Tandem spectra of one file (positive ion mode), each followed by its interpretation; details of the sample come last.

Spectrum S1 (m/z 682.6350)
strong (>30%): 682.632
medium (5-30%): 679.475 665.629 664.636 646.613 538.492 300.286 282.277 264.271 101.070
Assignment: Tentative composition C42H84NO5+. RT = 13.8 min

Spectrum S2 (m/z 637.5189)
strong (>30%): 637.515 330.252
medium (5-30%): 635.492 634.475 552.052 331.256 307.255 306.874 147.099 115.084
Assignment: Tentative composition C40H70NaO4+. This ion alone may not settle the call. Estimated probability 0.51. RT = 13.7 min

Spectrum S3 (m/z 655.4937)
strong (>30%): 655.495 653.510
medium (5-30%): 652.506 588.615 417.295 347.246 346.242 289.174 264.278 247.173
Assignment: Formula: undetermined. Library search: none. RT = 13.8 min

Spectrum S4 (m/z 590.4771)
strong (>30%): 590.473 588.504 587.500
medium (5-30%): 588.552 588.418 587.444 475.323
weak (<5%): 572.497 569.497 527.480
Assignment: Tentative composition C34H65NNaO5+. A better scan would help confirm this. RT = 13.8 min

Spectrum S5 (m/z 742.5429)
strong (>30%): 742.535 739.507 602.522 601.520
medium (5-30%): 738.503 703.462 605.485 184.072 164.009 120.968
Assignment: Tentative composition C41H77NO8P+. Estimated probability 0.58. RT = 13.7 min.
Fragment ions: 742.535 precursor; 601.520 C39H69O4+; 184.072 C5H15NO4P+; 120.968 C2H2O4P+

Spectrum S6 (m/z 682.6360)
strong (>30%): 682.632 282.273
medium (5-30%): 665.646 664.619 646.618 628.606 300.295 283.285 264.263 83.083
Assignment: Tentative composition C42H84NO5+. RT = 13.7 min

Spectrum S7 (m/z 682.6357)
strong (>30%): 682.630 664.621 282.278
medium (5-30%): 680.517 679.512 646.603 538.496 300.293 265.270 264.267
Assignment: A weak lead: Cer 42:1;O4, C42H83NO5, [M+H]+. Estimated probability 0.58. RT = 13.8 min.
Fragment ions: 682.630 precursor; 664.621 C42H82NO4+ (H2O lost); 282.278 C18H36NO+; 264.267 C18H34N+

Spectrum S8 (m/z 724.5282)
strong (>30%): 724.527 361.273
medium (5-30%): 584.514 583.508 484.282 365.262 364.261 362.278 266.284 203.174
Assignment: A weak lead: PE O-36:5, C41H74NO7P, [M+H]+. Estimated probability 0.56. RT = 13.7 min.
Fragment ions: 724.527 precursor; 583.508 C39H67O3+; 484.282 C25H43NO6P+; 361.273 C23H37O3+; 266.284 C18H36N+

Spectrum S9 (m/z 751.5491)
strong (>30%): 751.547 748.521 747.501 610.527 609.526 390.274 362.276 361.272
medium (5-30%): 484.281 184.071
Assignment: Tentative composition C43H77NO7P+. The selected precursor is its M+1 isotope peak. Estimated probability 0.69. RT = 13.9 min

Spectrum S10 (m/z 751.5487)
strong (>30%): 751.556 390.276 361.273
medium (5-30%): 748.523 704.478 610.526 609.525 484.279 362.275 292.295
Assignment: Tentative composition C43H77NO7P+. The selected precursor is its M+1 isotope peak. Estimated probability 0.60. RT = 13.9 min

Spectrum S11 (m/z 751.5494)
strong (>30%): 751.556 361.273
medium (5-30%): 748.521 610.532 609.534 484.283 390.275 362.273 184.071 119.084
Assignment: Tentative composition C43H77NO7P+. The selected precursor is its M+1 isotope peak. Estimated probability 0.82. RT = 13.9 min

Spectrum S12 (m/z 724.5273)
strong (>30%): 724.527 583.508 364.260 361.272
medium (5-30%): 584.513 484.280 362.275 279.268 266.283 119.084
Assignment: A weak lead: PE O-36:5, C41H74NO7P, [M+H]+. Estimated probability 0.56. RT = 13.8 min.
Fragment ions: 724.527 precursor; 583.508 C39H67O3+; 484.280 C25H43NO6P+; 361.272 C23H37O3+; 279.268 C19H35O+; 266.283 C18H36N+; 119.084 C9H11+

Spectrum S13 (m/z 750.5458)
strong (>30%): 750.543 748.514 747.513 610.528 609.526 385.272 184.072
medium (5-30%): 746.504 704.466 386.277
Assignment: Tentative composition C43H77NO7P+. A better scan would help confirm this. RT = 13.7 min

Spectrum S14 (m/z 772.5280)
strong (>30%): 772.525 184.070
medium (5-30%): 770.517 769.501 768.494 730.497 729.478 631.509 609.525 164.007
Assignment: Tentative composition C45H75NO7P+. A better scan would help confirm this. RT = 13.9 min

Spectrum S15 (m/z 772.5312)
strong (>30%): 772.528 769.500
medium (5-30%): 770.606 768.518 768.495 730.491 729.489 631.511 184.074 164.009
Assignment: Tentative composition C45H75NO7P+. A better scan would help confirm this. Estimated probability 0.69. RT = 13.9 min.
Fragment ions: 772.528 precursor; 729.489 C43H70O7P+ (C2H5N lost); 631.511 C43H67O3+; 164.009 C4H7NO4P+

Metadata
Sample origin: Mus musculus
Mass spectrometer: maXis
Antibiotics: none
Health: NASH, obesity, HCC
Material: feces
Method: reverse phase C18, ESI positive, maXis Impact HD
Treatment: high-fat diet
Genotype: wild type
Extract: ethanol-water (9:1)
Time: 11 months
Strain: C57Bl/6
Dataset: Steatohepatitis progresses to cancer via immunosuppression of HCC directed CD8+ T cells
